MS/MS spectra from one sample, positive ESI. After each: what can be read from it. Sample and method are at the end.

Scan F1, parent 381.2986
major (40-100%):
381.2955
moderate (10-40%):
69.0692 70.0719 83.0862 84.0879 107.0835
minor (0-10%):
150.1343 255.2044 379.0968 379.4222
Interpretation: The ion is C21H42NaO4+. Another ion of the same compound would help confirm this. RT 9.3 min.

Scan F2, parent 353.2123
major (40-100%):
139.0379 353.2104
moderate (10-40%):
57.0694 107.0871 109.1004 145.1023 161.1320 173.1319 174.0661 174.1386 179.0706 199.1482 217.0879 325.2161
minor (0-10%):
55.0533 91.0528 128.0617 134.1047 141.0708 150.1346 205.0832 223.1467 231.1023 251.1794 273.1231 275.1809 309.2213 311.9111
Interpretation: Fragment formulas: 173.1319 C13H17+, 139.0379 C7H7O3+. [M+H]+ of C23H28O3; best candidate, uncertain: Citreomontanin, CC=C(C)C=C(C)C=C(C)C=CC=CC=Cc1oc(=O)cc(OC)c1C. RT 9.3 min.
Candidates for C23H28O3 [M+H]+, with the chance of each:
- Citreomontanin, CC=C(C)C=C(C)C=C(C)C=CC=CC=Cc1oc(=O)cc(OC)c1C, p=50%
- Citreoviripyrone A, COc1cc(=O)oc(C=CC=CC2C(C)C3(C)C=C(C)C=C(C)C23)c1C, p=4%
- other, p=46%

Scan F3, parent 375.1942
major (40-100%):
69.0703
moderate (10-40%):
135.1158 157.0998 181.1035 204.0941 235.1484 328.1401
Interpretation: Ion C23H28NaO3+, likely [M+Na]+ of C23H28O3; structure open. Another ion of the same compound would help confirm this. RT 9.3 min.

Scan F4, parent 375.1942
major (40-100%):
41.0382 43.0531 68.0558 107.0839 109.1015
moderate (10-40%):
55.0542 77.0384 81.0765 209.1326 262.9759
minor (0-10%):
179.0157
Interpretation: Ion C23H28NaO3+, likely [M+Na]+ of C23H28O3; structure open. Another ion of the same compound would help confirm this. RT 9.3 min.

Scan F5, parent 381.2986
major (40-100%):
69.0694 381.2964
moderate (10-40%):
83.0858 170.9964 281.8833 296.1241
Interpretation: Probably MG 18:0, C21H42O4, as [M+Na]+. Another ion of the same compound would help confirm this. RT 9.3 min.

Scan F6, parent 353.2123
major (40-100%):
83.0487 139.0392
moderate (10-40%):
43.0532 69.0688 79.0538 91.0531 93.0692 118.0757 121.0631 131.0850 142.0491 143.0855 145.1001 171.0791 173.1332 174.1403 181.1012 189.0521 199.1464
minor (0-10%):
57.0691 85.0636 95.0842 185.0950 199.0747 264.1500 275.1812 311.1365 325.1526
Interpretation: Ion C23H29O3+, likely [M+H]+ of C23H28O3; structure open. This scan alone may not settle the call. RT 9.3 min.
Candidates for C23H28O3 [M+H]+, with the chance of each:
- Citreomontanin, CC=C(C)C=C(C)C=C(C)C=CC=CC=Cc1oc(=O)cc(OC)c1C, p=24%
- Citreoviripyrone A, COc1cc(=O)oc(C=CC=CC2C(C)C3(C)C=C(C)C=C(C)C23)c1C, p=17%
- CCC=C(C)C=C(C)C=CC=CC=CC=Cc1oc(=O)cc(OC)c1C, p=4%
- other, p=55%

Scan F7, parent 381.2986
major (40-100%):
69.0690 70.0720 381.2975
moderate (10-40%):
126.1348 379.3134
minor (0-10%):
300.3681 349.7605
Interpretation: Ion formula probably C21H42NaO4+. This scan alone may not settle the call. RT 9.3 min.

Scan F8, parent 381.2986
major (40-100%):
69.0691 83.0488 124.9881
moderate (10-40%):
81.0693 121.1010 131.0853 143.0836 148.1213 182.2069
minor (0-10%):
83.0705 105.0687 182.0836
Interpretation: Probably MG 18:0, C21H42O4, as [M+Na]+. Another ion of the same compound would help confirm this. RT 9.3 min.

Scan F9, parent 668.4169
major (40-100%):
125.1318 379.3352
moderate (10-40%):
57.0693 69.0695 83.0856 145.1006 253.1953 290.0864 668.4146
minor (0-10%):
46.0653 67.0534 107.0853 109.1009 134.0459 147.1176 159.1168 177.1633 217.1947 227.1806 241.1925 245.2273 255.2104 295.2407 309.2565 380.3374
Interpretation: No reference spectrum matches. Formula: undetermined. By mass alone: 145.1006 C11H13+, 125.1318 C9H17+, 69.0695 C5H9+. RT 9.4 min.

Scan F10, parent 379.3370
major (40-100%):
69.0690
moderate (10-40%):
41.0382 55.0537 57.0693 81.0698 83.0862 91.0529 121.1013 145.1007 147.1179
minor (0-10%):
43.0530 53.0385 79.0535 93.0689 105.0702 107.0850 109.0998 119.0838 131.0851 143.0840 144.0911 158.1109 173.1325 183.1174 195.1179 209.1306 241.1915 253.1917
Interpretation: The ion is C28H43+. Likely class: Steroids and steroid derivatives. This scan alone may not settle the call. RT 9.3 min.
Candidates, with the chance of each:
- Ergosterol, CC(C)C(C)C=CC(C)C1CCC2C3=CC=C4CC(O)CCC4(C)C3CCC21C as [M+H-H2O]+, p=23%
- CC(C)C(C)C=CC(C)C1CCC2C3C(O)C=C4CC(O)CCC4(C)C3CCC12C as [M+H-2H2O]+, p=7%
- CC1=C(C=CC2=CCCC3(C)C2CCC3C(C)C=CC(C)C(C)C)CC(O)CC1 as [M+H-H2O]+, p=4%
- ergosta-7,22-diene-3beta,6beta-diol, CC(C)C(C)C=CC(C)C1CCC2C3=CC(O)C4CC(O)CCC4(C)C3CCC21C as [M+H-2H2O]+, p=3%
- other, p=63%

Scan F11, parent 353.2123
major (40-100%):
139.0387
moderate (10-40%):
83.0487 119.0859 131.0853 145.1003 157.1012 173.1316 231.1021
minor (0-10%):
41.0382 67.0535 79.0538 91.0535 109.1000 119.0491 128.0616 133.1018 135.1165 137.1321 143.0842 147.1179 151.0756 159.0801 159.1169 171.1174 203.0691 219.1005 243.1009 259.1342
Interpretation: Assigned ions: 231.1021 C14H15O3+, 173.1316 C13H17+, 145.1003 C11H13+, 139.0387 C7H7O3+, 119.0859 C9H11+, 83.0487 C5H7O+. Ion C23H29O3+, likely [M+H]+ of C23H28O3; structure open. RT 9.3 min.
Candidates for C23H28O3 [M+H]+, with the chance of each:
- Citreoviripyrone A, COc1cc(=O)oc(C=CC=CC2C(C)C3(C)C=C(C)C=C(C)C23)c1C, p=22%
- Citreomontanin, CC=C(C)C=C(C)C=C(C)C=CC=CC=Cc1oc(=O)cc(OC)c1C, p=13%
- CCC=C(C)C=C(C)C=CC=CC=CC=Cc1oc(=O)cc(OC)c1C, p=6%
- other, p=59%

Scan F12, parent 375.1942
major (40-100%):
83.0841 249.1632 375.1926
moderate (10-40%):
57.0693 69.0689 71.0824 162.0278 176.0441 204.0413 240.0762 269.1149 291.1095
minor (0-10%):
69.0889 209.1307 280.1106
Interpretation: Ion formula probably C23H28NaO3+. Another ion of the same compound would help confirm this. RT 9.3 min.

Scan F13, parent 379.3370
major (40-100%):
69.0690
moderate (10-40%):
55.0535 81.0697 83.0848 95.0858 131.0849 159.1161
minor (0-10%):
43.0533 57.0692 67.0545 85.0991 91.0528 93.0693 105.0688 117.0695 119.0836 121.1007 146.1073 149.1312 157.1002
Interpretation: The ion is C28H43+. Likely class: Steroids and steroid derivatives. This scan alone may not settle the call. RT 9.4 min.
Candidates, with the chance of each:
- Ergosterol, CC(C)C(C)C=CC(C)C1CCC2C3=CC=C4CC(O)CCC4(C)C3CCC21C as [M+H-H2O]+, p=23%
- CC(C)C(C)C=CC(C)C1CCC2C3C(O)C=C4CC(O)CCC4(C)C3CCC12C as [M+H-2H2O]+, p=7%
- CC1=C(C=CC2=CCCC3(C)C2CCC3C(C)C=CC(C)C(C)C)CC(O)CC1 as [M+H-H2O]+, p=4%
- ergosta-7,22-diene-3beta,6beta-diol, CC(C)C(C)C=CC(C)C1CCC2C3=CC(O)C4CC(O)CCC4(C)C3CCC21C as [M+H-2H2O]+, p=3%
- other, p=63%

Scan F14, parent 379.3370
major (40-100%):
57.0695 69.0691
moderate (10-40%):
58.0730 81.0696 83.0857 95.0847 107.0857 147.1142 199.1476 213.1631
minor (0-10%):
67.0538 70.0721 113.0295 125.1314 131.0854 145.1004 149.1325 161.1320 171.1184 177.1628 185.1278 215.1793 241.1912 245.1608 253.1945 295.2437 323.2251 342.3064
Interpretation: Assigned ions: 69.0691 C5H9+, 57.0695 C4H9+. Ion formula probably C28H43+. RT 9.3 min.
Candidates, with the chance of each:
- CC(C)C(C)C=CC(C)C1CCC2=C3C=CC45CC4CCC5(C)C3CCC21C as [M+H]+, p=7%
- ergosta-7,22-diene-3beta,6beta-diol, CC(C)C(C)C=CC(C)C1CCC2C3=CC(O)C4CC(O)CCC4(C)C3CCC21C as [M+H-2H2O]+, p=5%
- Ergosterol, CC(C)C(C)C=CC(C)C1CCC2C3=CC=C4CC(O)CCC4(C)C3CCC21C as [M+H-H2O]+, p=5%
- CC(C)C(C)C=CC(C)C1CCC2C3=C(CCC21C)C1(C)CCC(O)CC1CC3O as [M+H-2H2O]+, p=4%
- other, p=79%

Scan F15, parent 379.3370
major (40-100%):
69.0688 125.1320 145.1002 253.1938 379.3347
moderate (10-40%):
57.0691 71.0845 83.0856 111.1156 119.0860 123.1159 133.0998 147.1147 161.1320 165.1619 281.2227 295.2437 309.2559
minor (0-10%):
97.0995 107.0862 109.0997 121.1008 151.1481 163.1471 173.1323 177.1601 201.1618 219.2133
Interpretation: Assigned ions: 145.1002 C11H13+, 69.0688 C5H9+. [M+H-H2O]+ of C28H44O; best candidate, uncertain: Ergosterol, CC(C)C(C)C=CC(C)C1CCC2C3=CC=C4CC(O)CCC4(C)C3CCC21C. Likely class: Steroids and steroid derivatives. RT 9.4 min.
Candidates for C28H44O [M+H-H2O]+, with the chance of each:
- Ergosterol, CC(C)C(C)C=CC(C)C1CCC2C3=CC=C4CC(O)CCC4(C)C3CCC21C, p=67%
- other, p=33%

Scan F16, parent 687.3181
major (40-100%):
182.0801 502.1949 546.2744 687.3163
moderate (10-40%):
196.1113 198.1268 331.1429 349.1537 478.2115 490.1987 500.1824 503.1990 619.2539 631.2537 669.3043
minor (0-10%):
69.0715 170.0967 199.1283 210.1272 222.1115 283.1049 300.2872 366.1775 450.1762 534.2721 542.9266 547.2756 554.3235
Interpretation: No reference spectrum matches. Formula candidates: C39H44N4NaO6+, score 0.09. Neutral losses: H2O to 669.3043, C4H8 to 631.2537, C5H8 to 619.2539. By mass alone: 170.0967 C12H12N+. RT 9.3 min.

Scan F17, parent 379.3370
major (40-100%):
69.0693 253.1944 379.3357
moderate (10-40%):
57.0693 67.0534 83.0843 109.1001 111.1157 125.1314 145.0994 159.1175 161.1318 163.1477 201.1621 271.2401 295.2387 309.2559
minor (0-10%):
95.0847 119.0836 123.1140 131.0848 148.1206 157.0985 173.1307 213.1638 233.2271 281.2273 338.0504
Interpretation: Fragments: 253.1944 C19H25+, 145.0994 C11H13+, 125.1314 C9H17+, 83.0843 C6H11+, 69.0693 C5H9+, 57.0693 C4H9+. [M+H-H2O]+ of C28H44O; best candidate, uncertain: Ergosterol, CC(C)C(C)C=CC(C)C1CCC2C3=CC=C4CC(O)CCC4(C)C3CCC21C. Likely class: Steroids and steroid derivatives. RT 9.3 min.
Candidates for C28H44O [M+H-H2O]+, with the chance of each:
- Ergosterol, CC(C)C(C)C=CC(C)C1CCC2C3=CC=C4CC(O)CCC4(C)C3CCC21C, p=70%
- other, p=30%

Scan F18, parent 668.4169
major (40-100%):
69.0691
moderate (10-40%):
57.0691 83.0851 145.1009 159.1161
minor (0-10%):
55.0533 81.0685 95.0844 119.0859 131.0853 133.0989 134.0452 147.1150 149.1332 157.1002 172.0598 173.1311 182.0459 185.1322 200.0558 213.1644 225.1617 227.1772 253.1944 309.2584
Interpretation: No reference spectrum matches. Formula: undetermined. By mass alone: 83.0851 C6H11+, 69.0691 C5H9+, 57.0691 C4H9+. RT 9.4 min.

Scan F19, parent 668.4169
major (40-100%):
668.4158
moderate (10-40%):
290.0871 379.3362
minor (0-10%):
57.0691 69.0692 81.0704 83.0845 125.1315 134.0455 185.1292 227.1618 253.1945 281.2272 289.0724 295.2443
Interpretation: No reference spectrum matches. Formula: undetermined. By mass alone: 83.0845 C6H11+, 69.0692 C5H9+, 57.0691 C4H9+. RT 9.4 min.

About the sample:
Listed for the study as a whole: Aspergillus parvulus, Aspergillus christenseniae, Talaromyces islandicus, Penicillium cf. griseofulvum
Instrument: 6545 Q-TOF LC/MS
Study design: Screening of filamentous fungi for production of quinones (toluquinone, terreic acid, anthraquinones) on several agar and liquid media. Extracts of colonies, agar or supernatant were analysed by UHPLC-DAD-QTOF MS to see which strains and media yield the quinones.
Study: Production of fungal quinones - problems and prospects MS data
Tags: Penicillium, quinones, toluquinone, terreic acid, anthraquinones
